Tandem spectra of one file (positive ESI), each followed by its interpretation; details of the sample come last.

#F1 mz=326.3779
**strong** 326.378 [precursor]
**weak** 95.017 102.128 [C6H16N+] 151.089 214.253 [C14H32N+] 215.260
Call: Ion formula probably C22H48N+. RT = 6.5 min

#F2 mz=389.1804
**strong** 111.044 [C6H7O2+] 149.023 [C8H5O3+] 155.070 [C8H11O3+] 173.081 [C8H13O4+] 217.107 [C10H17O5+] 389.180 [precursor]
**weak** 83.050 [C5H7O+] 101.060 127.075 [C7H11O2+] 129.055 [C6H9O3+] 156.073 167.034 [C8H7O4+] 174.085 261.134 [C12H21O6+] 345.156 [C16H25O8+ loss of C2H4O]
Call: [M+H]+ of C18H28O9; best candidate, uncertain: 1,4,7,14,17-pentaoxacyclotricosane-8,13,18,23-tetrone, O=C1CCCCC(=O)OCCOC(=O)CCCCC(=O)OCCOCCO1. RT = 6.7 min.
Chance of each structure for C18H28O9 [M+H]+: 0.65 1,4,7,14,17-pentaoxacyclotricosane-8,13,18,23-tetrone, O=C1CCCCC(=O)OCCOC(=O)CCCCC(=O)OCCOCCO1; 0.35 none of these

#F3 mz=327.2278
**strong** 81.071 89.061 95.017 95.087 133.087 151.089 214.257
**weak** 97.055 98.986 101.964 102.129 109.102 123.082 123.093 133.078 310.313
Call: Fragments with one fitting formula: 123.093 C7H11N2+, 123.082 C8H11O+, 109.102 C8H13+, 102.129 C6H16N+, 95.087 C7H11+, 89.061 C4H9O2+, 81.071 C6H9+. Often a marker: 89.061 (polyethylene glycol unit); isomers are possible. RT = 6.7 min

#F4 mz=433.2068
**strong** 155.070 [C8H11O3+] 173.081 [C8H13O4+] 217.107 [C10H17O5+] 433.207 [precursor]
**weak** 83.050 [C5H7O+] 111.044 [C6H7O2+] 127.075 [C7H11O2+] 129.055 [C6H9O3+] 156.073 389.180 [C18H29O9+ loss of C2H4O]
Call: [M+H]+ of C20H32O10; best candidate, uncertain: 1,4,7,14,17,20-hexaoxacyclohexacosane-8,13,21,26-tetrone, O=C1CCCCC(=O)OCCOCCOC(=O)CCCCC(=O)OCCOCCO1. Likely class: Carboxylic acids and derivatives. RT = 6.5 min.
Chance of each structure for C20H32O10 [M+H]+: 0.67 1,4,7,14,17,20-hexaoxacyclohexacosane-8,13,21,26-tetrone, O=C1CCCCC(=O)OCCOCCOC(=O)CCCCC(=O)OCCOCCO1; 0.33 none of these

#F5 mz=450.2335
**strong** 155.070 [C8H11O3+] 173.081 [C8H13O4+] 217.107 [C10H17O5+] 433.206 [C20H33O10+ loss of NH3] 434.210
**weak** 83.051 111.044 [C6H7O2+] 129.056 156.076 389.180 [C18H29O9+ loss of C2H7NO] 390.191 433.150 435.221
Call: [M+NH4]+ of C20H32O10, probably 1,4,7,14,17,20-hexaoxacyclohexacosane-8,13,21,26-tetrone, O=C1CCCCC(=O)OCCOCCOC(=O)CCCCC(=O)OCCOCCO1. Likely class: Carboxylic acids and derivatives. RT = 6.5 min.
Chance of each structure for C20H32O10 [M+NH4]+: 0.74 1,4,7,14,17,20-hexaoxacyclohexacosane-8,13,21,26-tetrone, O=C1CCCCC(=O)OCCOCCOC(=O)CCCCC(=O)OCCOCCO1; 0.26 none of these

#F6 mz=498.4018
**strong** 85.102 [C6H13+] 89.060 [C4H9O2+] 133.086 [C6H13O3+] 177.112 [C8H17O4+]
**weak** 97.103 99.118 155.181 243.235 [C15H31O2+] 287.261 327.203 [C14H31O8+] 481.382 482.382
Call: Tentatively CCCCCCCCCCCOCCOCCOCCOCCOCCOCCOCCO or a related isomer (C25H52O8, [M+NH4]+). Likely class: Organooxygen compounds. RT = 6.6 min.
Chance of each structure for C25H52O8 [M+NH4]+: 0.56 CCCCCCCCCCCOCCOCCOCCOCCOCCOCCOCCO; 0.44 none of these

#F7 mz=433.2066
**strong** 155.070 [C8H11O3+] 173.081 [C8H13O4+] 433.206 [precursor]
**weak** 83.050 [C5H7O+] 111.044 [C6H7O2+] 127.075 [C7H11O2+] 129.055 [C6H9O3+] 156.073 217.107 [C10H17O5+] 389.180 [C18H29O9+ loss of C2H4O]
Call: [M+H]+ of C20H32O10; best candidate, uncertain: 1,4,7,14,17,20-hexaoxacyclohexacosane-8,13,21,26-tetrone, O=C1CCCCC(=O)OCCOCCOC(=O)CCCCC(=O)OCCOCCO1. Likely class: Carboxylic acids and derivatives. RT = 6.7 min.
Chance of each structure for C20H32O10 [M+H]+: 0.67 1,4,7,14,17,20-hexaoxacyclohexacosane-8,13,21,26-tetrone, O=C1CCCCC(=O)OCCOCCOC(=O)CCCCC(=O)OCCOCCO1; 0.33 none of these

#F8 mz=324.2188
**strong** 81.071 [C6H9+] 83.086 [C6H11+] 121.103 [C9H13+] 149.023 [C8H5O3+] 214.256 217.110
**weak** 85.102 [C6H13+] 95.087 [C7H11+] 97.102 [C7H13+] 111.045 [C6H7O2+] 123.118 [C9H15+] 149.134 [C11H17+] 155.072 [C8H11O3+] 173.082 [C8H13O4+] 218.113 224.942 265.256 307.229
Call: Composition C18H30NO4+; not identified further. A better scan would help confirm this. RT = 6.7 min.
Chance of each structure for C18H26O4 [M+NH4]+: 0.06 Dipentyl phthalate, CCCCCOC(=O)c1ccccc1C(=O)OCCCCC; 0.04 CCCCOC(=O)c1ccccc1C(=O)OC(CC)C(C)C; 0.90 none of these

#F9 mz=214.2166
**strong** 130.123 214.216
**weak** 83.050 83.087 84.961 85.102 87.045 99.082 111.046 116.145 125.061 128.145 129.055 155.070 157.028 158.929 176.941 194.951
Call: Ion formula probably C13H28NO+. A better scan would help confirm this. RT = 6.7 min

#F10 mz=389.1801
**strong** 111.044 [C6H7O2+] 149.023 [C8H5O3+] 155.070 [C8H11O3+] 173.081 [C8H13O4+] 217.107 [C10H17O5+] 389.180 [precursor]
**weak** 83.050 [C5H7O+] 83.086 101.060 127.076 [C7H11O2+] 129.055 156.074 167.034 [C8H7O4+] 174.084 261.133 345.155 [C16H25O8+ loss of C2H4O]
Call: [M+H]+ of C18H28O9; best candidate, uncertain: 1,4,7,14,17-pentaoxacyclotricosane-8,13,18,23-tetrone, O=C1CCCCC(=O)OCCOC(=O)CCCCC(=O)OCCOCCO1. RT = 6.5 min.
Chance of each structure for C18H28O9 [M+H]+: 0.65 1,4,7,14,17-pentaoxacyclotricosane-8,13,18,23-tetrone, O=C1CCCCC(=O)OCCOC(=O)CCCCC(=O)OCCOCCO1; 0.35 none of these

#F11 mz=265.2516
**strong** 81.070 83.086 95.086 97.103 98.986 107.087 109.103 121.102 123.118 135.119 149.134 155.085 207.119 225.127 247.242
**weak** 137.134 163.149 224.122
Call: Mass differences fit H2O to 247.242. Fragments with one fitting formula: 163.149 C12H19+, 137.134 C10H17+, 121.102 C9H13+, 95.086 C7H11+, 83.086 C6H11+, 81.070 C6H9+. RT = 6.7 min

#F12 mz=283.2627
**strong** 81.070 [C6H9+] 83.086 [C6H11+] 85.102 [C6H13+] 93.071 [C7H9+] 95.086 [C7H11+] 97.065 [C6H9O+] 97.102 [C7H13+] 107.086 [C8H11+] 109.101 [C8H13+] 111.119 [C8H15+] 121.101 [C9H13+] 123.117 [C9H15+] 135.117 [C10H15+] 139.112 [C9H15O+] 149.132 [C11H17+] 163.148 186.222 247.241 [C18H31+ loss of 2 H2O]
Call: Composition C18H35O2+; not identified further. A better scan would help confirm this. RT = 6.7 min

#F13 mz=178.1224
**strong** 119.049 [C8H7O+ loss of C3H9N] 178.122 [precursor]
**weak** 81.071 88.022 91.055 [C7H7+ loss of C4H9NO] 95.087 [C7H11+ loss of C4H5NO] 109.103 120.054 121.067 [C8H9O+ loss of C3H7N] 155.975
Call: Composition C11H16NO+; not identified further. A better scan would help confirm this. RT = 6.6 min

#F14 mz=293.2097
**strong** 81.071 [C6H9+] 90.978 95.087 [C7H11+] 277.221 293.209 [precursor]
**weak** 83.087 [C6H11+] 87.045 [C4H7O2+] 90.973 105.071 [C8H9+] 105.116 109.102 [C8H13+] 121.103 [C9H13+] 123.118 [C9H15+] 135.118 [C10H15+] 158.966 217.198 [C16H25+ loss of H5NaO3] 249.003 249.225
Call: Ion formula probably C16H30NaO3+. This ion alone may not settle the call. RT = 6.5 min

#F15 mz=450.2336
**strong** 155.070 [C8H11O3+] 173.081 [C8H13O4+] 217.107 [C10H17O5+] 433.207 [C20H33O10+ loss of NH3] 434.210
**weak** 83.050 [C5H7O+] 111.044 [C6H7O2+] 129.056 156.074 389.180 [C18H29O9+ loss of C2H7NO] 433.150
Call: [M+NH4]+ of C20H32O10, probably 1,4,7,14,17,20-hexaoxacyclohexacosane-8,13,21,26-tetrone, O=C1CCCCC(=O)OCCOCCOC(=O)CCCCC(=O)OCCOCCO1. Likely class: Carboxylic acids and derivatives. RT = 6.4 min.
Chance of each structure for C20H32O10 [M+NH4]+: 0.74 1,4,7,14,17,20-hexaoxacyclohexacosane-8,13,21,26-tetrone, O=C1CCCCC(=O)OCCOCCOC(=O)CCCCC(=O)OCCOCCO1; 0.26 none of these

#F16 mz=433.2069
**strong** 111.044 [C6H7O2+] 155.070 [C8H11O3+] 173.081 [C8H13O4+] 217.107 [C10H17O5+] 433.206 [precursor]
**weak** 83.050 [C5H7O+] 127.075 [C7H11O2+] 129.055 [C6H9O3+] 156.074 389.180 [C18H29O9+ loss of C2H4O]
Call: [M+H]+ of C20H32O10; best candidate, uncertain: 1,4,7,14,17,20-hexaoxacyclohexacosane-8,13,21,26-tetrone, O=C1CCCCC(=O)OCCOCCOC(=O)CCCCC(=O)OCCOCCO1. Likely class: Carboxylic acids and derivatives. RT = 6.6 min.
Chance of each structure for C20H32O10 [M+H]+: 0.67 1,4,7,14,17,20-hexaoxacyclohexacosane-8,13,21,26-tetrone, O=C1CCCCC(=O)OCCOCCOC(=O)CCCCC(=O)OCCOCCO1; 0.33 none of these

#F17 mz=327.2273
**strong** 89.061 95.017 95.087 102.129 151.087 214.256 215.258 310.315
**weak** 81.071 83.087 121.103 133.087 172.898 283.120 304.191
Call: Ion formula probably C20H32NaO2+. This ion alone may not settle the call. RT = 6.6 min

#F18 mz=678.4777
**strong** 85.103 [C6H13+] 87.045 [C4H7O2+] 89.060 [C4H9O2+] 121.066 [C8H9O+] 133.086 [C6H13O3+] 177.114 [C8H17O4+] 247.210 291.231 [C19H31O2+]
**weak** 131.071 [C6H11O3+] 134.091 147.082 [C10H11O+] 149.097 165.093 [C10H13O2+] 283.183 292.241 601.717 661.460 [C35H65O11+ loss of NH3] 678.481 [precursor]
Call: Tentatively CCCCCCCCCc1ccc(OCCOCCOCCOCCOCCOCCOCCOCCOCCOCCO)cc1 or a related isomer (C35H64O11, [M+NH4]+). RT = 6.7 min.
Chance of each structure for C35H64O11 [M+NH4]+: 0.17 CCCCCCCCCc1ccc(OCCOCCOCCOCCOCCOCCOCCOCCOCCOCCO)cc1; 0.14 CCCCCCC(C)(C)c1ccc(OCCOCCOCCOCCOCCOCCOCCOCCOCCOCCO)cc1; 0.06 CC(C)CC(C)CC(C)c1ccc(OCCOCCOCCOCCOCCOCCOCCOCCOCCOCCO)cc1; 0.63 none of these

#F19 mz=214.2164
**strong** 130.123 [C7H16NO+ loss of C6H12] 214.216 [precursor]
**weak** 83.050 [C5H7O+] 83.087 [C6H11+] 84.961 87.045 99.081 [C6H11O+] 111.046 116.144 [C7H18N+ loss of C6H10O] 125.061 128.145 [C8H18N+ loss of C5H10O] 129.056 131.127 149.942 155.070 157.028 176.941 194.951
Call: Ion formula probably C13H28NO+. A better scan would help confirm this. RT = 6.6 min

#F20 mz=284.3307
**strong** 186.222 [C12H28N+ loss of C7H14] 284.331 [precursor]
**weak** 81.070 83.087 [C6H11+] 85.103 [C6H13+] 89.061 93.071 95.087 97.103 [C7H13+] 99.082 102.129 [C6H16N+] 109.103 111.118 [C8H15+] 121.103 123.118 172.208 187.228 275.155
Call: Composition C19H42N+; not identified further. Likely class: Organonitrogen compounds. A better scan would help confirm this. RT = 6.6 min

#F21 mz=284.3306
**strong** 186.222 [C12H28N+ loss of C7H14] 284.331 [precursor]
**weak** 81.071 83.087 [C6H11+] 85.102 [C6H13+] 89.061 95.086 97.103 [C7H13+] 99.082 102.129 [C6H16N+] 109.102 123.118 135.118 149.134 171.016 172.208 [C11H26N+] 187.227 243.139
Call: Composition C19H42N+; not identified further. Likely class: Organonitrogen compounds. A better scan would help confirm this. RT = 6.5 min

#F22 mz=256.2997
**strong** 256.300 [precursor]
**weak** 81.071 83.087 [C6H11+] 84.961 95.086 109.103 140.068 144.175 [C9H22N+] 145.178 176.941 214.217 215.220 232.929 250.942
Call: Composition C17H38N+; not identified further. Likely class: Organonitrogen compounds. A better scan would help confirm this. RT = 6.4 min

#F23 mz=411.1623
**strong** 411.162 [precursor]
**weak** 85.102 [C6H13+] 89.060 [C4H9O2+] 90.064 133.086 [C6H13O3+] 151.097 [C6H15O4+] 155.071 [C8H11O3+] 171.176 177.115 215.203 239.153 240.154 301.146 327.189 365.289 366.300
Call: C18H28NaO9+; most likely C18H28O9 as [M+Na]+. No structure assigned. This ion alone may not settle the call. RT = 6.4 min

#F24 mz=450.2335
**strong** 155.070 [C8H11O3+] 173.081 [C8H13O4+] 217.107 [C10H17O5+] 433.206 [C20H33O10+ loss of NH3] 434.210
**weak** 83.050 [C5H7O+] 89.061 111.044 [C6H7O2+] 127.076 129.056 156.074 389.180 [C18H29O9+ loss of C2H7NO] 390.183
Call: [M+NH4]+ of C20H32O10, probably 1,4,7,14,17,20-hexaoxacyclohexacosane-8,13,21,26-tetrone, O=C1CCCCC(=O)OCCOCCOC(=O)CCCCC(=O)OCCOCCO1. Likely class: Carboxylic acids and derivatives. RT = 6.7 min.
Chance of each structure for C20H32O10 [M+NH4]+: 0.74 1,4,7,14,17,20-hexaoxacyclohexacosane-8,13,21,26-tetrone, O=C1CCCCC(=O)OCCOCCOC(=O)CCCCC(=O)OCCOCCO1; 0.26 none of these

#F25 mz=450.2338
**strong** 155.070 [C8H11O3+] 173.081 [C8H13O4+] 217.107 [C10H17O5+] 433.206 [C20H33O10+ loss of NH3] 434.210
**weak** 83.050 [C5H7O+] 111.044 [C6H7O2+] 127.076 [C7H11O2+] 129.055 156.073 389.180 [C18H29O9+ loss of C2H7NO]
Call: [M+NH4]+ of C20H32O10, probably 1,4,7,14,17,20-hexaoxacyclohexacosane-8,13,21,26-tetrone, O=C1CCCCC(=O)OCCOCCOC(=O)CCCCC(=O)OCCOCCO1. Likely class: Carboxylic acids and derivatives. RT = 6.6 min.
Chance of each structure for C20H32O10 [M+NH4]+: 0.74 1,4,7,14,17,20-hexaoxacyclohexacosane-8,13,21,26-tetrone, O=C1CCCCC(=O)OCCOCCOC(=O)CCCCC(=O)OCCOCCO1; 0.26 none of these

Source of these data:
Organism: Homo sapiens
MS platform: Q Exactive
Preparation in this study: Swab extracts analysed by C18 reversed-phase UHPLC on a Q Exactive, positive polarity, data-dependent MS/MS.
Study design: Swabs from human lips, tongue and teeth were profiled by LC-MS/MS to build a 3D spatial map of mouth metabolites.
Material: mouth swab
Method: C18 RP-UHPLC, Q Exactive, positive mode
Study: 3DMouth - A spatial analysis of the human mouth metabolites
